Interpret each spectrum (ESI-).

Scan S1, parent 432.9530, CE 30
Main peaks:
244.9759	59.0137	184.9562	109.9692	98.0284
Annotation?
Reads as inorganic or metal-containing ion. Confidence 0.65. RT 1567 s.

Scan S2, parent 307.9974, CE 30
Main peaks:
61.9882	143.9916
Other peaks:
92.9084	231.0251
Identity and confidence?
Probably not a sample metabolite as such: salt cluster ion, C6H9NO9Na3-. Confidence 0.95. RT 1565 s.

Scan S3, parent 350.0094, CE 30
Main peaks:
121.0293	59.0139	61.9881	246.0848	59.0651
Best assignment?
Ranked ion formulas (unconfirmed): C16H7F3NO3S-, score 0.43. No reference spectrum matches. The spectrum may be mixed. RT 1566 s.

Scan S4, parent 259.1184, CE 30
Main peaks:
121.0297 [C7H5O2-]	259.1198 [precursor]	90.9473	99.0453 [C5H7O2-]
Best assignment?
Tentative composition C12H19O6-. Confidence 0.60. RT 1564 s.

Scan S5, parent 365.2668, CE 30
Main peaks:
283.2640 [C18H35O2- (C2H3NaO2 lost)]	365.2670 [precursor]
Other peaks:
119.9473	59.0139 [C2H3O2-]	118.9694	283.3005
Identity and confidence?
Tentative composition C20H38NaO4-. Another ion of the same compound would help confirm this. Confidence 0.73. RT 1565 s.

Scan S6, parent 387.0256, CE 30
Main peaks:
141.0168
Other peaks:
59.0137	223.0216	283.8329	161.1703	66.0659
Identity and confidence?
Probably not a sample metabolite as such: salt cluster ion, C10H15O10Na4-. Confidence 0.89. RT 1565 s.

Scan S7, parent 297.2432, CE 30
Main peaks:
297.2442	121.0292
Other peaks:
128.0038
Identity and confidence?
Ion formula C18H33O3-; adduct and structure open. This scan alone may not settle the call. The spectrum may be mixed. RT 1569 s.

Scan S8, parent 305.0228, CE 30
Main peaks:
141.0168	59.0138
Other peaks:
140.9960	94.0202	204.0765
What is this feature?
Probably not a sample metabolite as such: salt cluster ion, C8H12O8Na3-. This scan alone may not settle the call. Confidence 0.95. RT 1569 s.

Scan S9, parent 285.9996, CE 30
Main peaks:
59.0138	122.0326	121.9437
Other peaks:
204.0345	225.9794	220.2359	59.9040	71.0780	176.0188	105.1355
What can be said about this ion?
Neutral losses: C2H4O2 to 225.9794. No formula scored well. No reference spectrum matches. RT 1571 s.

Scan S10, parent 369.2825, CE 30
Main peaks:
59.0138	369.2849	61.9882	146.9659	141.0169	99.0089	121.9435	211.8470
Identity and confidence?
No formula scored well. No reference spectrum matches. The spectrum may be mixed. RT 1568 s.

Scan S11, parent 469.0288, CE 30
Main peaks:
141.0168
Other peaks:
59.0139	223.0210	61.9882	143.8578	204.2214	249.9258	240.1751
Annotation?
Probably not a sample metabolite as such: salt cluster ion, C12H18O12Na5-. Confidence 0.92. RT 1571 s.

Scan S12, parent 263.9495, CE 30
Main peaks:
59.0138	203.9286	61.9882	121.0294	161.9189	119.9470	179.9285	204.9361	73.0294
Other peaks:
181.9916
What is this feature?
Neutral losses: C2H4O2 to 203.9286. No formula scored well. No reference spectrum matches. RT 1567 s.

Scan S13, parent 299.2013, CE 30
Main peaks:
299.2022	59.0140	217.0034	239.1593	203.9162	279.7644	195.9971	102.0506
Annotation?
Tentative composition C20H27O2-. This scan alone may not settle the call. The spectrum may be mixed. RT 1567 s.

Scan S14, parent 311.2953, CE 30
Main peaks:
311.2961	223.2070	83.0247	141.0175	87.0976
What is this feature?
Tentative composition C20H39O2-. The spectrum may be mixed. RT 1569 s.

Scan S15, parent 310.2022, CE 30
Main peaks:
98.0246 [C4H4NO2-]	109.9566	61.9885	52.0502
What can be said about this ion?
Tentative composition C17H28NO4-. This scan alone may not settle the call. Confidence 0.77. RT 1570 s.

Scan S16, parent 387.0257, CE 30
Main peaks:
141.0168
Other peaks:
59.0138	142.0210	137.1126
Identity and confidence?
Probably not a sample metabolite as such: salt cluster ion, C10H15O10Na4-. This scan alone may not settle the call. Confidence 0.87. RT 1570 s.

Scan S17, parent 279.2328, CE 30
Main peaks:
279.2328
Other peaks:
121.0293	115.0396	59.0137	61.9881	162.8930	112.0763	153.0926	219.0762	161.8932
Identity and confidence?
Ion formula C18H31O2-; adduct and structure open. RT 1566 s.

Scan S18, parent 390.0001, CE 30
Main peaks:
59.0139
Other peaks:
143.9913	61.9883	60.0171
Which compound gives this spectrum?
Probably not a sample metabolite as such: salt cluster ion, C8H12NO11Na4-. Confidence 0.97. The spectrum may be mixed. RT 1568 s.

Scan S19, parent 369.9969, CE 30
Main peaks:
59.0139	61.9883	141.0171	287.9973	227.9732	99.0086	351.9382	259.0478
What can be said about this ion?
Probably not a sample metabolite as such: magnesium adduct ion, MgC16H9NO6Cl-. Confidence 0.51. The spectrum may be mixed. RT 1565 s.

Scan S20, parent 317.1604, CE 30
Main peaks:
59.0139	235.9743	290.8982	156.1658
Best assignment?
Tentative composition C15H25O7-. This scan alone may not settle the call. Some main peaks are unassigned, so the spectrum may be mixed. The spectrum may be mixed. RT 1569 s.

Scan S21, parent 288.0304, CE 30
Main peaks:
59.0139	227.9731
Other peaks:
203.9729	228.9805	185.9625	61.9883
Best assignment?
Ranked ion formulas (unconfirmed): C7H15NO7PS-, score 0.10. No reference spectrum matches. The spectrum may be mixed. RT 1570 s.

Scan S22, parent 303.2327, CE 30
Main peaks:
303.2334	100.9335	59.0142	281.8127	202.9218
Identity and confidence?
Ion formula C20H31O2-; adduct and structure open. This scan alone may not settle the call. The spectrum may be mixed. RT 1564 s.

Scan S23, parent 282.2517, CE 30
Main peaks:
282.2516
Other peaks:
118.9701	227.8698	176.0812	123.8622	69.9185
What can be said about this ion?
Tentative composition C18H33O2-. What was isolated is the M+1 isotope of that ion. RT 1571 s.

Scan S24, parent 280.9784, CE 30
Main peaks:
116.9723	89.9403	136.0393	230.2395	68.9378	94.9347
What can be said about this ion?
Reads as inorganic or metal-containing ion. Confidence 0.65. The spectrum may be mixed. RT 1570 s.

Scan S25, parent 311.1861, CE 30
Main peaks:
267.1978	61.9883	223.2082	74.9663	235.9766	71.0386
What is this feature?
Tentative composition C17H27O5-. This scan alone may not settle the call. The spectrum may be mixed. RT 1567 s.

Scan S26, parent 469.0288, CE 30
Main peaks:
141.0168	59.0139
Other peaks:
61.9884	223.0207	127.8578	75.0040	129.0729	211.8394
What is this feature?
Probably not a sample metabolite as such: salt cluster ion, C12H18O12Na5-. Confidence 0.92. RT 1566 s.

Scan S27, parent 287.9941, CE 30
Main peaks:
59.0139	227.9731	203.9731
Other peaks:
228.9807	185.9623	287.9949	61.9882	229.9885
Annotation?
Neutral losses: C2H4O2 to 227.9731. Ranked ion formulas (unconfirmed): C8H8N3O5P2-, score 0.69. The first would be C8H9N3O5P2 as [M-H]-. Assuming C8H8N3O5P2-: main product ions: 227.9731 C6H4N3O3P2-, 203.9731 C4H4N3O3P2-, 59.0139 C2H3O2-. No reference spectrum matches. RT 1569 s.

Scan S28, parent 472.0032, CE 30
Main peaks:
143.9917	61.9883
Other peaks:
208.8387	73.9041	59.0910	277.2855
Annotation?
Ranked ion formulas (unconfirmed): C13H14NO16S-, score 0.24. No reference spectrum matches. RT 1569 s.

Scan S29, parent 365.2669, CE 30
Main peaks:
283.2642 [C18H35O2- (C2H3NaO2 lost)]
Other peaks:
365.2676 [precursor]	119.9468	118.9693	59.0138 [C2H3O2-]	61.9883	306.9688	143.9914	307.9702	201.0243
Which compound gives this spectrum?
Tentative composition C20H38NaO4-. Another ion of the same compound would help confirm this. Confidence 0.71. RT 1570 s.

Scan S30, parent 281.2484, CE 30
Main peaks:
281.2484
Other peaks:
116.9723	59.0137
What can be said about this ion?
Tentative composition C18H33O2-. RT 1567 s.

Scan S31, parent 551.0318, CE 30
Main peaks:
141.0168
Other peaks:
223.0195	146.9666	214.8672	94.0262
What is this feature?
Probably not a sample metabolite as such: salt cluster ion, C14H21O14Na6-. This scan alone may not settle the call. Confidence 0.92. RT 1565 s.

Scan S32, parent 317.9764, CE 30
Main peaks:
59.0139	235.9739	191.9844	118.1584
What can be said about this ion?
Probably not a sample metabolite as such: salt cluster ion, C6H11NO8PNaK-. This scan alone may not settle the call. Confidence 0.93. RT 1567 s.

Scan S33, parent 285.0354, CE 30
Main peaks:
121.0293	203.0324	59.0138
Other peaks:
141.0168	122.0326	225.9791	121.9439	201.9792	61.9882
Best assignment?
Ranked ion formulas (unconfirmed): C10H9N2O8-, score 0.15. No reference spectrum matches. The spectrum may be mixed. RT 1568 s.

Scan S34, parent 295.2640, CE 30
Main peaks:
295.2652 [precursor]	59.0139 [C2H3O2-]	225.1450
Identity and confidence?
Tentative composition C19H35O2-. This scan alone may not settle the call. Confidence 0.83. RT 1566 s.

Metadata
Source: Caenorhabditis elegans
Acquired on: Thermo Orbitrap ID-X Tribrid
Time: day 1 adult
Genotype: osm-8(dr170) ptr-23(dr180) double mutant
Medium: NGM plates with OP50, 51 mM NaCl
Method: negative mode lipidomics, C18
Material: whole worms (day 1 adults)
Sample: sample source: C.Elegans tissue
Study: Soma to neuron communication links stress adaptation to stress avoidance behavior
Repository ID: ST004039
